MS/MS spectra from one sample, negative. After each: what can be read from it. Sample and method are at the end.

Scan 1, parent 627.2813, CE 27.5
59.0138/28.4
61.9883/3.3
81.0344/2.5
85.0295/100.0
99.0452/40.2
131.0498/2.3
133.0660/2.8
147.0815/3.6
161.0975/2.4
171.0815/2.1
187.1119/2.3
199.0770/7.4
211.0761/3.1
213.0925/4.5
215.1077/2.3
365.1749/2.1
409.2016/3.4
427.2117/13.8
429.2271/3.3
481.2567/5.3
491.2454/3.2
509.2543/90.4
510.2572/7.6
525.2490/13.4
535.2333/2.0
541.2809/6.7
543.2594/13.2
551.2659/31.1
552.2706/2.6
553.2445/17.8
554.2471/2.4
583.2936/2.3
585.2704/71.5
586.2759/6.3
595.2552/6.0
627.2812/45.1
Best ion formula, uncertain: C34H43O11-.
Fragment ions: 59.0138 = C2H3O2-; 85.0295 = C4H5O2-; 99.0452 = C5H7O2-; 199.0770 = C13H11O2-; 213.0925 = C14H13O2-; 509.2543 = C30H37O7- (C4H6O4 lost); 541.2809 = C31H41O8- (C3H2O3 lost); 551.2659 = C32H39O8- (C2H4O3 lost); 553.2445 = C31H37O9- (C3H6O2 lost); 585.2704 = C32H41O10- (C2H2O lost); 595.2552 = C33H39O10- (CH4O lost); 627.2812 = precursor

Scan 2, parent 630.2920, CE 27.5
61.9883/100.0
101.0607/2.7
Best ion formula, uncertain: C33H44NO11-.

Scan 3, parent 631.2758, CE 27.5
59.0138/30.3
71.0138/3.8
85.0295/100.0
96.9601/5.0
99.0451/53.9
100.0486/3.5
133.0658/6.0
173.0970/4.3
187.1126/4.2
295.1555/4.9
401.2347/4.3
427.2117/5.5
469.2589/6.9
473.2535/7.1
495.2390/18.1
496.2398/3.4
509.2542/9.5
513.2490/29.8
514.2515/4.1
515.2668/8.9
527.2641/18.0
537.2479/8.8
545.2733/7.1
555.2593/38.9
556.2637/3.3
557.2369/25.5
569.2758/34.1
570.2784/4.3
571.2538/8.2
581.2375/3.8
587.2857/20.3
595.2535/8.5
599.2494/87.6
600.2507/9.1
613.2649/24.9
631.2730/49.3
Best ion formula, uncertain: C33H43O12-.

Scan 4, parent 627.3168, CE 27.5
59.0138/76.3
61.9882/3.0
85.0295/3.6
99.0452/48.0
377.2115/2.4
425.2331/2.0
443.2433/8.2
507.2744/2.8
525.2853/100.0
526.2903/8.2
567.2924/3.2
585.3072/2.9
Best ion formula, uncertain: C35H47O10-.
Fragment ions: 59.0138 = C2H3O2-; 99.0452 = C5H7O2-

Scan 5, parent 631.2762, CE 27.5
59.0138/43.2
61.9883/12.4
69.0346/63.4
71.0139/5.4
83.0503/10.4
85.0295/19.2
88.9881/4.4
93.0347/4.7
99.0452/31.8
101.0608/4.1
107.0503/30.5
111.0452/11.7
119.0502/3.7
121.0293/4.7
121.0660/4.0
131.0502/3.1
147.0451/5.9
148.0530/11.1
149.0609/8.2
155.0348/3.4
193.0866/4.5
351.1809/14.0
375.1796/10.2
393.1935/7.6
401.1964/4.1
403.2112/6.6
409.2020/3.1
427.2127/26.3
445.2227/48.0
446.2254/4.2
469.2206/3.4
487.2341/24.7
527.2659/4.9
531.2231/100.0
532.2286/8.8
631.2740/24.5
Best ion formula, uncertain: C33H43O12-.
Fragment ions: 59.0138 = C2H3O2-; 69.0346 = C4H5O-; 71.0139 = C3H3O2-; 83.0503 = C5H7O-; 85.0295 = C4H5O2-; 88.9881 = C2HO4-; 93.0347 = C6H5O-; 99.0452 = C5H7O2-; 101.0608 = C5H9O2-; 107.0503 = C7H7O-; 111.0452 = C6H7O2-; 121.0293 = C7H5O2-; 121.0660 = C8H9O-; 147.0451 = C9H7O2-; 148.0530 = C9H8O2-•; 149.0609 = C9H9O2-; 193.0866 = C11H13O3-; 393.1935 = C21H29O7-; 427.2127 = C25H31O6-; 487.2341 = C27H35O8- (C6H8O4 lost); 527.2659 = C30H39O8- (C3H4O4 lost); 631.2740 = precursor

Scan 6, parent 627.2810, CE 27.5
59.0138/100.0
Likely formula C34H44O11 ([M-H]-, ion C34H43O11-).
Fragment ions: 59.0138 = C2H3O2-

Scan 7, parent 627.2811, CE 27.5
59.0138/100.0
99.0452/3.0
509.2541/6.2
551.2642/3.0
Likely formula C34H44O11 ([M-H]-, ion C34H43O11-).
Fragment ions: 59.0138 = C2H3O2-

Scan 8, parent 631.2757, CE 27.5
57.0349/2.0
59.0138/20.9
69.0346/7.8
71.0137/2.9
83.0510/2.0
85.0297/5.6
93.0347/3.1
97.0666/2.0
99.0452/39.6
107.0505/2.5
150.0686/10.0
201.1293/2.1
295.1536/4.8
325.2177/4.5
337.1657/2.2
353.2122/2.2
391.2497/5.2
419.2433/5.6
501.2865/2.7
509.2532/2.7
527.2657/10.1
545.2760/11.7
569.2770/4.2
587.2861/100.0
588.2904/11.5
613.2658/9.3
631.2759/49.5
Likely formula C33H44O12 ([M-H]-, ion C33H43O12-).
Fragment ions: 59.0138 = C2H3O2-; 69.0346 = C4H5O-; 85.0297 = C4H5O2-; 99.0452 = C5H7O2-; 150.0686 = C9H10O2-•; 325.2177 = C22H29O2-; 391.2497 = C23H35O5-; 527.2657 = C30H39O8- (C3H4O4 lost); 545.2760 = C30H41O9- (C3H2O3 lost); 569.2770 = C32H41O9- (CH2O3 lost); 587.2861 = C32H43O10- (CO2 lost); 613.2658 = C33H41O11- (H2O lost); 631.2759 = precursor

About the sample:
Source given for the study: Melia azedarach
MS platform: Q Exactive
Project: Reference metabolome of Melia azedarach, several tissues, redundant spectra removed
